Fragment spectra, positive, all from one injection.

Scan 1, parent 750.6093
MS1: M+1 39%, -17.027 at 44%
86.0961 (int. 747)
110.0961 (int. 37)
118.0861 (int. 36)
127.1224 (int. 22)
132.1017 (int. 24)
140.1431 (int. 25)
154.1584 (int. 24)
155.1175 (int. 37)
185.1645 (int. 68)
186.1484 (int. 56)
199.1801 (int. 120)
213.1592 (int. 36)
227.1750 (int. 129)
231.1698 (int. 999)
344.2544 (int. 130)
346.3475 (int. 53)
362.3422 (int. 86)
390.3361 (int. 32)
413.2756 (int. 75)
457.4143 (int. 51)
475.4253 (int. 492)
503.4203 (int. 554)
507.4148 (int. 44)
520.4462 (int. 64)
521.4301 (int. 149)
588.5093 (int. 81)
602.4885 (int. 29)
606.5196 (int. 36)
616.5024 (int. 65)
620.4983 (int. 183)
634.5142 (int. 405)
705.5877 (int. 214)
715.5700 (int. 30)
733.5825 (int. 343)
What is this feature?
Neutral losses: NH3 to 733.5825, CH3NO to 705.5877. Small ions: 86.0961 C5H12N+. Commonly read as 86.0961 (leucine or isoleucine immonium), though other structures fit. RT = 307 s Energy setting: 35.

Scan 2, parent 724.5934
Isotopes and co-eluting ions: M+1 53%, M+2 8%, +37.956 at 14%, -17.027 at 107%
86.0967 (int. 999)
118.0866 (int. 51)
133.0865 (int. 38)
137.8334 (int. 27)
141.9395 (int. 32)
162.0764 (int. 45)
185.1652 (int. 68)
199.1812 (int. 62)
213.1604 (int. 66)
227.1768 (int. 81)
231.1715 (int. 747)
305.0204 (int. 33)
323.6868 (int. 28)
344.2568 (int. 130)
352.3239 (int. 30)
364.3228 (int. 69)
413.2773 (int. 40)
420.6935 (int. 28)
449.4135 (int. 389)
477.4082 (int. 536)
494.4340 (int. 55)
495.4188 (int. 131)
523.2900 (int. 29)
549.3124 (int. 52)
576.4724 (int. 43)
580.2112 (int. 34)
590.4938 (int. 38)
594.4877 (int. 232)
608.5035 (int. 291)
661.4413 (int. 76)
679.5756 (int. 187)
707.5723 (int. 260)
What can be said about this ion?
Ion C40H78N5O6+, likely [M+NH4]+ of C40H74N4O6; structure open. RT = 307 s Energy setting: 35.
Peaks:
- 576.4724 C34H62N3O4+
- 344.2568 C22H34NO2+
- 231.1715 C14H21N3+•
- 185.1652 C10H21N2O+
- 118.0866 C5H12NO2+
- 86.0967 C5H12N+
Chance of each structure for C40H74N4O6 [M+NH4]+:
- CC(C)CCCCCCCCCCCC1CC(=O)NC(CC(C)C)C(=O)NC(CC(C)C)C(=O)NC(CC(C)C)C(=O)NC(C(C)C)C(=O)O1 (in silico), p=7%
- CCCCCCCCCCCCCCC1CC(=O)NC(CC(C)C)C(=O)NC(CC(C)C)C(=O)NC(CC(C)C)C(=O)NC(C(C)C)C(=O)O1 (in silico), p=3%
- other, p=90%

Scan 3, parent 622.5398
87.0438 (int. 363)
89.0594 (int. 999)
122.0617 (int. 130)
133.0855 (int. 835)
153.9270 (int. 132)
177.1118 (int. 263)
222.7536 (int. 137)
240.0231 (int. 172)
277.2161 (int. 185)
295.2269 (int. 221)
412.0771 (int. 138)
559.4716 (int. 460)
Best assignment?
Small ions: 89.0594 C4H9O2+, 87.0438 C4H7O2+. Commonly read as 89.0594 (polyethylene glycol unit), though other structures fit. The spectrum may be mixed. RT = 304 s Energy setting: 35.

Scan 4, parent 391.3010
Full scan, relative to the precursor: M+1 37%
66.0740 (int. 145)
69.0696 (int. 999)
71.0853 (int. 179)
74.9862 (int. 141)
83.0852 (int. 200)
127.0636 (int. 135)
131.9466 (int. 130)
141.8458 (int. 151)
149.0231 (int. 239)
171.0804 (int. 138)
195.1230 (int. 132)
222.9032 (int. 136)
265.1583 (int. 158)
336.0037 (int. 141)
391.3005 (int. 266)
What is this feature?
Small ions: 83.0852 C6H11+, 71.0853 C5H11+, 69.0696 C5H9+. RT = 305 s Energy setting: 35.

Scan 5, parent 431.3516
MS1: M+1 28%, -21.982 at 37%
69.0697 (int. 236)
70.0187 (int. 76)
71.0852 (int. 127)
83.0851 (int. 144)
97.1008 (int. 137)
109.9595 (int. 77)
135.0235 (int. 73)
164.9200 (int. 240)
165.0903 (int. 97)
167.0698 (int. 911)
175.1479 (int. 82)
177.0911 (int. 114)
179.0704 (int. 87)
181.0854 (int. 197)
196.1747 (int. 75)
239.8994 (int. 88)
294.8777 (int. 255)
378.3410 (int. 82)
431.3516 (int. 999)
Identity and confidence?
Ion formula C28H47O3+; adduct and structure open. A better scan would help confirm this. RT = 297 s Energy setting: 35.
Peaks:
- 431.3516 C28H47O3+ (precursor)
- 181.0854 C10H13O3+
- 179.0704 C10H11O3+
- 177.0911 C11H13O2+
- 175.1479 C13H19+
- 167.0698 C9H11O3+
- 165.0903 C10H13O2+
- 97.1008 C7H13+
- 83.0851 C6H11+
- 71.0852 C5H11+
- 69.0697 C5H9+
Chance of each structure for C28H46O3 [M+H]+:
- CC(=CCC1=C(O)C(C)=C(C)C(=O)C1=O)CCCC(C)CCCC(C)CCCC(C)C, p=11%
- CC1=C(C)C2=C(CCC(C)(CCCC(C)CCCC(C)CCCC(C)C)O2)C(=O)C1=O, p=5%
- COC1=C(CC=C(C)CCCC(C)CCCC(C)CCCC(C)C)C(=O)C(C)=CC1=O, p=3%
- Cc1c(O)cc2c(c1C=O)OC(C)(CCCC(C)CCCC(C)CCCC(C)C)CC2, p=3%
- COC1=CC(=O)C(C)=C(CC=C(C)CCCC(C)CCCC(C)CCCC(C)C)C1=O (in silico), p=3%
- other, p=75%

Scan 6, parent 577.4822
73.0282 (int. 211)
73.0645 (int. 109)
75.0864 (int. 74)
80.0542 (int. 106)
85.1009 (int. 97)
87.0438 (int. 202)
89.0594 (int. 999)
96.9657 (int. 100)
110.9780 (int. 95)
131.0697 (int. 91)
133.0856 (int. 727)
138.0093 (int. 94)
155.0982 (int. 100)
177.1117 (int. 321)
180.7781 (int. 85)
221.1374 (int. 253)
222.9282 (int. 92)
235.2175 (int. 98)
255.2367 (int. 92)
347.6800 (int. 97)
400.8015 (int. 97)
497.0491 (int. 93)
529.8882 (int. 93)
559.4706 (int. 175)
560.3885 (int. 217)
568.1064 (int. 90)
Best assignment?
Ion formula probably C36H65O5+. Another ion of the same compound would help confirm this. The spectrum may be mixed. RT = 307 s Energy setting: 35.
Peaks:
- 559.4706 C36H63O4+ loss of H2O
- 131.0697 C6H11O3+
- 87.0438 C4H7O2+
- 85.1009 C6H13+
- 73.0645 C4H9O+
- 73.0282 C3H5O2+

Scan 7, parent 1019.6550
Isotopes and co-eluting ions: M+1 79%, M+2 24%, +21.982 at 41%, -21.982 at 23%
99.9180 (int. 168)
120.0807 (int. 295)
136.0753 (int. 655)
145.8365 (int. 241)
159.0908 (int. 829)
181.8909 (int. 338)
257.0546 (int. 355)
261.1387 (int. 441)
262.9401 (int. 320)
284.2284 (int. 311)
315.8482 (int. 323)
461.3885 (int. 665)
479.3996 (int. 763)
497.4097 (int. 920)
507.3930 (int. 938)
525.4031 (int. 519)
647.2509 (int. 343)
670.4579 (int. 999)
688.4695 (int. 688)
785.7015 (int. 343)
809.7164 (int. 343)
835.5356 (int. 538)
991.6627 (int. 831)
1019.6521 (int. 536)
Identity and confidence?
Small ions: 159.0908 C10H11N2+, 136.0753 C8H10NO+, 120.0807 C8H10N+. Commonly read as 159.0908 (tryptophan immonium), 136.0753 (tyrosine immonium), 120.0807 (phenylalanine immonium), though other structures fit. RT = 301 s Energy setting: 35.

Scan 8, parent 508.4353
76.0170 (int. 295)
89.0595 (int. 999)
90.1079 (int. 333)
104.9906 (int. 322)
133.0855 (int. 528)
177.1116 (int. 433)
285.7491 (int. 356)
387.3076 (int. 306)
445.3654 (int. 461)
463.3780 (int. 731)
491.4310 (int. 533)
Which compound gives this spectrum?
Ion formula probably C31H58NO4+. A better scan would help confirm this. RT = 296 s Energy setting: 35.
Peaks:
- 491.4310 C31H57NO3+•
- 463.3780 C29H51O4+ loss of C2H7N
- 445.3654 C29H49O3+ loss of C2H9NO

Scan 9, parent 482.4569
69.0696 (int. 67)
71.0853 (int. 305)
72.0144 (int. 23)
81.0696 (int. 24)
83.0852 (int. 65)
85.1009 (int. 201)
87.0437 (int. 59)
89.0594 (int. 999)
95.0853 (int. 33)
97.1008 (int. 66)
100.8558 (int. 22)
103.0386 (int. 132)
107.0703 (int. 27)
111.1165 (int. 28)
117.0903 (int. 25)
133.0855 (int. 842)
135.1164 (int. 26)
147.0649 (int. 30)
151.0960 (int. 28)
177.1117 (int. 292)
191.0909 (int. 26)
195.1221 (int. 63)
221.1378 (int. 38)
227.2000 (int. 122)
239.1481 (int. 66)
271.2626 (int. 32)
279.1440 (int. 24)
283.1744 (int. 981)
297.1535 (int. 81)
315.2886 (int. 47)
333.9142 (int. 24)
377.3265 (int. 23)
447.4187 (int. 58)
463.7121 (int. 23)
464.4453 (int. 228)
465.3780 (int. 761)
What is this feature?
Small ions: 103.0386 C4H7O3+, 97.1008 C7H13+, 89.0594 C4H9O2+, 87.0437 C4H7O2+, 85.1009 C6H13+, 83.0852 C6H11+, 71.0853 C5H11+, 69.0696 C5H9+. Commonly read as 89.0594 (polyethylene glycol unit), though other structures fit. The spectrum may be mixed. RT = 296 s Energy setting: 35.

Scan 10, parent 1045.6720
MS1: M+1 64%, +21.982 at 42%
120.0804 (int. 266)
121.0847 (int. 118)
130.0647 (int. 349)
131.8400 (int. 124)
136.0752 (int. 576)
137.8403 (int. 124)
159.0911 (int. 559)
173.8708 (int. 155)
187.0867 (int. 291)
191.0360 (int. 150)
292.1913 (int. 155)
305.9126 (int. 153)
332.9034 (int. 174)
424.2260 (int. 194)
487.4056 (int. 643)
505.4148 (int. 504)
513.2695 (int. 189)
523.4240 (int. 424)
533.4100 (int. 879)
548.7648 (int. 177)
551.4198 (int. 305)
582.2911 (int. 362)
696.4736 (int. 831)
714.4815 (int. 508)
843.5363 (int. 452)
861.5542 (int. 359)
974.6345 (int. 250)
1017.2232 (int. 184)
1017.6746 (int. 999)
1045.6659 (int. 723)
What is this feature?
Neutral losses: CO to 1017.6746. Small ions: 159.0911 C10H11N2+, 136.0752 C8H10NO+, 130.0647 C9H8N+, 120.0804 C8H10N+. Commonly read as 159.0911 (tryptophan immonium), 136.0752 (tyrosine immonium), 130.0647 (indole methylene), though other structures fit. RT = 300 s Energy setting: 35.

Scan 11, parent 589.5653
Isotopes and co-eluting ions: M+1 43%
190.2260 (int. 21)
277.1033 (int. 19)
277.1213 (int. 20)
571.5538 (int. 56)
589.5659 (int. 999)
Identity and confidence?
Ion formula probably C38H73N2O2+. RT = 302 s Energy setting: 35.

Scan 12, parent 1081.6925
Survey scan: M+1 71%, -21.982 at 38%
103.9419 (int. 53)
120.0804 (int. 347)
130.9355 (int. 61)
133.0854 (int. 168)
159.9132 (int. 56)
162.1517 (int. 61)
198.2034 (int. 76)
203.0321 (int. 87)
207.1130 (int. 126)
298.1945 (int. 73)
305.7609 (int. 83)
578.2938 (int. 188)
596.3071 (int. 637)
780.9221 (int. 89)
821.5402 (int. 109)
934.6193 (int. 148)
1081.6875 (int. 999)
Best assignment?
Small ions: 120.0804 C8H10N+. Commonly read as 120.0804 (phenylalanine immonium), though other structures fit. RT = 306 s Energy setting: 35.

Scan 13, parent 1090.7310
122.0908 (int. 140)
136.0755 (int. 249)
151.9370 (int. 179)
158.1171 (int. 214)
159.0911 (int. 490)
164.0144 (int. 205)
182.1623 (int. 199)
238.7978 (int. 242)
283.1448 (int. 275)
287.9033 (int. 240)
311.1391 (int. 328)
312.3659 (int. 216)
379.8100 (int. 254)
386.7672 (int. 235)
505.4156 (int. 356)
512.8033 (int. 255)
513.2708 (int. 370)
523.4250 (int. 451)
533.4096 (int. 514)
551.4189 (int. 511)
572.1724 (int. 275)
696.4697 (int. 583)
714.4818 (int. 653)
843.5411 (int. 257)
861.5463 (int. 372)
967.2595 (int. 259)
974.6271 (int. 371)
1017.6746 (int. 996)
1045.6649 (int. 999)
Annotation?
Small ions: 159.0911 C10H11N2+, 158.1171 C8H16NO2+, 136.0755 C8H10NO+. Commonly read as 159.0911 (tryptophan immonium), 136.0755 (tyrosine immonium), though other structures fit. RT = 299 s Energy setting: 35.

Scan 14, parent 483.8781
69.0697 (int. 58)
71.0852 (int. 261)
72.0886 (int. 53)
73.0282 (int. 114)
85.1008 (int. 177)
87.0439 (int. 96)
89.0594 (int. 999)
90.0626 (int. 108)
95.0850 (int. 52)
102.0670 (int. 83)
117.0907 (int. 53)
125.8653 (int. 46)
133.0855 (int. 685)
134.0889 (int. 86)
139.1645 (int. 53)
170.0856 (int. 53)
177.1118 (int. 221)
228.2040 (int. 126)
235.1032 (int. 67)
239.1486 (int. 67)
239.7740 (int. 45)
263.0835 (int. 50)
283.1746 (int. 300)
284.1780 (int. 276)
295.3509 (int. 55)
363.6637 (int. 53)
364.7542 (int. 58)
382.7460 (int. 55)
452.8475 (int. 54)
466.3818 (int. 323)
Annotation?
Small ions: 117.0907 C6H13O2+, 95.0850 C7H11+, 89.0594 C4H9O2+, 87.0439 C4H7O2+, 85.1008 C6H13+, 73.0282 C3H5O2+, 71.0852 C5H11+, 69.0697 C5H9+. Commonly read as 89.0594 (polyethylene glycol unit), though other structures fit. The spectrum may be mixed. RT = 305 s Energy setting: 35.

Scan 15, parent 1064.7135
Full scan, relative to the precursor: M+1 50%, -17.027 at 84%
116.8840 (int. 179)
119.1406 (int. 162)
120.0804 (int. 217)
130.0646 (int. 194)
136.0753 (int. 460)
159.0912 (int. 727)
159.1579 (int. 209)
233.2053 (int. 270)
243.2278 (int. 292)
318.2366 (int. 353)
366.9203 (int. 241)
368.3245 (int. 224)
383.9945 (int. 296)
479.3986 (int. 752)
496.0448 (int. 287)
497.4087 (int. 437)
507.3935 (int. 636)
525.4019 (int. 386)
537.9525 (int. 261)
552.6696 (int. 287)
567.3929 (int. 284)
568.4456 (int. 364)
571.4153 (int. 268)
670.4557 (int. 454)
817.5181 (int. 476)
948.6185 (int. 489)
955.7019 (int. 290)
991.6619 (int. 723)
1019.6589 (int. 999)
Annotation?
Small ions: 159.0912 C10H11N2+, 136.0753 C8H10NO+, 130.0646 C9H8N+, 120.0804 C8H10N+. Commonly read as 159.0912 (tryptophan immonium), 136.0753 (tyrosine immonium), 130.0646 (indole methylene), though other structures fit. RT = 300 s Energy setting: 35.

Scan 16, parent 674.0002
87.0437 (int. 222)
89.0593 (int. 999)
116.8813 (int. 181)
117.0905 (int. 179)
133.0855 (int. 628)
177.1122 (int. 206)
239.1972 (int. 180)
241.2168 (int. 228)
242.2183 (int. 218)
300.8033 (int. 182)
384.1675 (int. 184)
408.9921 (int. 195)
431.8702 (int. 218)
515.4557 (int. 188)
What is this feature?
Small ions: 117.0905 C6H13O2+, 89.0593 C4H9O2+, 87.0437 C4H7O2+. Commonly read as 89.0593 (polyethylene glycol unit), though other structures fit. RT = 298 s Energy setting: 35.

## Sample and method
Sample origin: Homo sapiens
MS platform: Obitrap ID-X Tribrid
Material: tibial bone
Time: 219 days post-mortem
Decomposition stage: Skeletonised
Clinical group: deceased body donor
Method: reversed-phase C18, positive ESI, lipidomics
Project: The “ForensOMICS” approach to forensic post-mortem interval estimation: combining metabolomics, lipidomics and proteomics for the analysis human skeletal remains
